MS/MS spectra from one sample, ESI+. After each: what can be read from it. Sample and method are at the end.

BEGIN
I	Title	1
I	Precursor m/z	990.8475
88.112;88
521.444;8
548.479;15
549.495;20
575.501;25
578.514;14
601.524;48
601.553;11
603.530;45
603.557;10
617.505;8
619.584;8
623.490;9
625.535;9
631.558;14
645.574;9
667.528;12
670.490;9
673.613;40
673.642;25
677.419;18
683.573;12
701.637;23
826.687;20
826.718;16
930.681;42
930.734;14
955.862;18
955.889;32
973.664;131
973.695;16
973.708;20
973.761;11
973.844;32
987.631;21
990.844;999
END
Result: Best ion formula, uncertain: C64H112NO6+. Elutes at 10.1 min.

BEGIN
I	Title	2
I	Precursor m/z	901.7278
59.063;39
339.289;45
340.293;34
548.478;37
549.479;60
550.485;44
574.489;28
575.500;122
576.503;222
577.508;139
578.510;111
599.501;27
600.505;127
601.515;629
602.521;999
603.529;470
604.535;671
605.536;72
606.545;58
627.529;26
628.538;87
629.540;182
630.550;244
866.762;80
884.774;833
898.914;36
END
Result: The ion is C57H98NaO6+. This ion alone may not settle the call. Elutes at 10.2 min.

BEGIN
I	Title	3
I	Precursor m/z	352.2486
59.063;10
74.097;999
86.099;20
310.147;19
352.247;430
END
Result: Best ion formula, uncertain: C20H34NO4+. Estimated probability 0.75. Elutes at 11.4 min.
Annotated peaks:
- 352.247: C20H34NO4+ (precursor)
- 74.097: C4H12N+

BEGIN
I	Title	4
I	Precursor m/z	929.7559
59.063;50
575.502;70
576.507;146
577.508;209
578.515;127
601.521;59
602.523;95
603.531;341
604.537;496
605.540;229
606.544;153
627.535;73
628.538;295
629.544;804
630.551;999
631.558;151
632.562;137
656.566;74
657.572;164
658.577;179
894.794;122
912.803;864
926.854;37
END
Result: The ion is C59H102NaO6+. This ion alone may not settle the call. Elutes at 10.5 min.

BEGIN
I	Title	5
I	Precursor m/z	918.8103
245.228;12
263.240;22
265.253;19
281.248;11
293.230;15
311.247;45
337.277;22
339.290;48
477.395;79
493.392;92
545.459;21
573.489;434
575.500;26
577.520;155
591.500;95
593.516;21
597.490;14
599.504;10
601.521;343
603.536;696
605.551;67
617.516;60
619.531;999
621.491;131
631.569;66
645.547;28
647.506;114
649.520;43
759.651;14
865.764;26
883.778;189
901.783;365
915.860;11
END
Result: Best ion formula, uncertain: C57H108NO7+. Elutes at 9.9 min.
Annotated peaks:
- 901.783: C57H105O7+
- 883.778: C57H103O6+
- 631.569: C41H75O4+
- 619.531: C39H71O5+
- 617.516: C39H69O5+
- 605.551: C39H73O4+
- 603.536: C39H71O4+
- 601.521: C39H69O4+
- 591.500: C37H67O5+
- 577.520: C37H69O4+
- 573.489: C37H65O4+
- 477.395: C30H53O4+
- 339.290: C21H39O3+

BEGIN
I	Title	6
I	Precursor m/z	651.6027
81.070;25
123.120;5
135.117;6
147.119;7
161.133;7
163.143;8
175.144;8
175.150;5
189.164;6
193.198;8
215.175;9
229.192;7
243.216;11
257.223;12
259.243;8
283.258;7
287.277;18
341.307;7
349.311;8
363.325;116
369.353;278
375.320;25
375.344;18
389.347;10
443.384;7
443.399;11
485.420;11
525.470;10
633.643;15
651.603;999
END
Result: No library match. Ranked ion formulas (unconfirmed): C40H79N2O4+ (score 0.13, explains 47%). By mass alone: 81.070 C6H9+. Elutes at 10.9 min.

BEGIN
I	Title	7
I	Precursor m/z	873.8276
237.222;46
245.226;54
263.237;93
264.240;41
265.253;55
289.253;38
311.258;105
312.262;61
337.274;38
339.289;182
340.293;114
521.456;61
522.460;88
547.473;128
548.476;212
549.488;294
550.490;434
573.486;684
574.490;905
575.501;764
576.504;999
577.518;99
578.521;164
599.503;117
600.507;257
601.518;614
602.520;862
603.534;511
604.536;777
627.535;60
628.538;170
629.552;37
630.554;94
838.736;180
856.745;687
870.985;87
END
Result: Best ion formula, uncertain: C57H109O5+. Some main peaks are unassigned, so the spectrum may be mixed. Elutes at 10.2 min.

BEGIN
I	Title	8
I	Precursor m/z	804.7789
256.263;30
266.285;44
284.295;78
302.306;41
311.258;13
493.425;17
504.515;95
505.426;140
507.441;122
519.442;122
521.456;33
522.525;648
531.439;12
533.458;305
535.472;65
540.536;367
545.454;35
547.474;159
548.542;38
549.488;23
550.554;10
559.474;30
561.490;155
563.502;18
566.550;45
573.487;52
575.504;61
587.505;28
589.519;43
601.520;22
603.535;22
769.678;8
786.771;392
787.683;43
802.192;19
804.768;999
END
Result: Best ion formula, uncertain: C52H102NO4+. Estimated probability 0.53. Elutes at 9.8 min.
Annotated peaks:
- 786.771: C52H100NO3+
- 566.550: C36H72NO3+
- 548.542: C36H70NO2+
- 540.536: C34H70NO3+
- 535.472: C34H63O4+
- 522.525: C34H68NO2+
- 521.456: C33H61O4+
- 507.441: C32H59O4+
- 504.515: C34H66NO+
- 302.306: C18H40NO2+
- 284.295: C18H38NO+
- 266.285: C18H36N+
- 256.263: C16H34NO+
Chance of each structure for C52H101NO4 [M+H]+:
- CCCCCCCCC=CCCCCCCCC(=O)OCC(NC(=O)CCCCCCCCCCCCCCC)C(O)CCCCCCCCCCCCCCC (in silico), p=0.14
- something else, p=0.86

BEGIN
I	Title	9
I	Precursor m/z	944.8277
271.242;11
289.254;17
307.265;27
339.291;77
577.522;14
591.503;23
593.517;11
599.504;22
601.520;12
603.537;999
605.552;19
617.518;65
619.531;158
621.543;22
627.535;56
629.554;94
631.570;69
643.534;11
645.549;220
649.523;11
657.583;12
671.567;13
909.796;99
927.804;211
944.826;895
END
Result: C59H110NO7+; most likely C59H106O7 as [M+NH4]+. No structure assigned. Class: Glycerolipids. Estimated probability 0.95. Elutes at 9.9 min.
Annotated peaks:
- 944.826: C59H110NO7+ (precursor)
- 927.804: C59H107O7+
- 909.796: C59H105O6+
- 645.549: C41H73O5+
- 631.570: C41H75O4+
- 629.554: C41H73O4+
- 627.535: C41H71O4+
- 619.531: C39H71O5+
- 617.518: C39H69O5+
- 603.537: C39H71O4+
- 339.291: C21H39O3+

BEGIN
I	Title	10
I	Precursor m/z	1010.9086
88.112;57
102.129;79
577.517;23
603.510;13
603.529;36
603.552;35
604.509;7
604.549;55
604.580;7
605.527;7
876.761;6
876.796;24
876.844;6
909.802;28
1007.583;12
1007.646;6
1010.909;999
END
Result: Best ion formula, uncertain: C65H120NO6+. A better scan would help confirm this. Elutes at 10.6 min.

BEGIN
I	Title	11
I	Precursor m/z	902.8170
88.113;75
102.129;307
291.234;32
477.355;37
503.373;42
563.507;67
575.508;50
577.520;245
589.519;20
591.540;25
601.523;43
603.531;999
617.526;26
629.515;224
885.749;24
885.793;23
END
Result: Best ion formula, uncertain: C57H108NO6+. The call may need more than this one scan. Elutes at 10.0 min.

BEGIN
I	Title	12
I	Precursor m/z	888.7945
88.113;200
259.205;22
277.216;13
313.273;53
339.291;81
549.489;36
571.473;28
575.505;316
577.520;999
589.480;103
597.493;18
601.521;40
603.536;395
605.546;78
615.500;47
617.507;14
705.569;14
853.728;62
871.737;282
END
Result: C56H106NO6+; most likely C56H102O6 as [M+NH4]+. No structure assigned. Estimated probability 0.89. Elutes at 10.0 min.
Annotated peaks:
- 603.536: C39H71O4+
- 601.521: C39H69O4+
- 589.480: C37H65O5+
- 577.520: C37H69O4+
- 575.505: C37H67O4+
- 339.291: C21H39O3+
- 313.273: C19H37O3+

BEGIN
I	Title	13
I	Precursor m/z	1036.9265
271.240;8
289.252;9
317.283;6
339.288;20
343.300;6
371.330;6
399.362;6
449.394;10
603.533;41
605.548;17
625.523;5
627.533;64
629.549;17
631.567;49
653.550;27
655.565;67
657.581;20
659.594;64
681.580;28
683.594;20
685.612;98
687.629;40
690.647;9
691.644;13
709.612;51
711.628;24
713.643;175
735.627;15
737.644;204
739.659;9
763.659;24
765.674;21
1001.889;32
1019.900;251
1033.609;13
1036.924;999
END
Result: Best ion formula, uncertain: C67H122NO6+. Elutes at 11.2 min.
Annotated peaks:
- 1036.924: C67H122NO6+ (precursor)
- 1019.900: C67H119O6+
- 1001.889: C67H117O5+
- 765.674: C51H89O4+
- 763.659: C51H87O4+
- 737.644: C49H85O4+
- 735.627: C49H83O4+
- 713.643: C47H85O4+
- 711.628: C47H83O4+
- 709.612: C47H81O4+
- 687.629: C45H83O4+
- 685.612: C45H81O4+
- 683.594: C45H79O4+
- 681.580: C45H77O4+
- 659.594: C43H79O4+
- 657.581: C43H77O4+
- 655.565: C43H75O4+
- 653.550: C43H73O4+
- 631.567: C41H75O4+
- 629.549: C41H73O4+
- 627.533: C41H71O4+
- 605.548: C39H73O4+
- 603.533: C39H71O4+
- 339.288: C21H39O3+

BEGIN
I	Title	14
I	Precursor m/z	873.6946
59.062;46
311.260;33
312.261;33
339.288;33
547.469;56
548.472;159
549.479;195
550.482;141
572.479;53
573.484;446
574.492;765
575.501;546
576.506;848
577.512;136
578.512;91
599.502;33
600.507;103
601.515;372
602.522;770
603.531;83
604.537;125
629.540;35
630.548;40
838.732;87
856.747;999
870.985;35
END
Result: Best ion formula, uncertain: C55H94NaO6+. This ion alone may not settle the call. Estimated probability 0.84. Elutes at 10.0 min.
Annotated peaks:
- 603.531: C37H72NaO4+
- 601.515: C37H70NaO4+
- 573.484: C35H66NaO4+

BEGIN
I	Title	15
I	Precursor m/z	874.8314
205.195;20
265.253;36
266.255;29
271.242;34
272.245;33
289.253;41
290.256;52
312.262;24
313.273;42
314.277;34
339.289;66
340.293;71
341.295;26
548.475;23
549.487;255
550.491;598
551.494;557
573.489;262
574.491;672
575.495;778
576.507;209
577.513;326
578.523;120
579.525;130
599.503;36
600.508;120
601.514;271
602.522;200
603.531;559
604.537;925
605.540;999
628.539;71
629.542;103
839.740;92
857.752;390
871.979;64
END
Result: Best ion formula, uncertain: C57H109O5+. The selected precursor is its M+1 isotope peak. Elutes at 10.3 min.

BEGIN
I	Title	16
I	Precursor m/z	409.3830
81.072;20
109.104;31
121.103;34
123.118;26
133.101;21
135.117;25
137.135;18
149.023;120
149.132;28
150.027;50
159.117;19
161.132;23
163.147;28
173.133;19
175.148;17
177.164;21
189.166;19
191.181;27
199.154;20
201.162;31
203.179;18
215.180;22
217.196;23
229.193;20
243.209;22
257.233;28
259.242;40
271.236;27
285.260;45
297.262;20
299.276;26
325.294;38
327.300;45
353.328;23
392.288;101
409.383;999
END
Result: Best ion formula, uncertain: C30H49+. The call may need more than this one scan. Elutes at 9.8 min.

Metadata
Organism or sample type: Homo sapiens
Genotype: PPP1R3B knockdown (shRNA)
Material: HuH-7_Lok liver cell line cells
Strain: HuH-7_Lok
Treatment: BSA-oleate
Dose: 200 µM oleate for 24 h
Medium: delipidated serum DMEM
Title: Metabolomics Workbench ST000679 - GNPS - Functional genomics study on Non Alcoholic fatty liver disease (NAFLD) - part II
MassIVE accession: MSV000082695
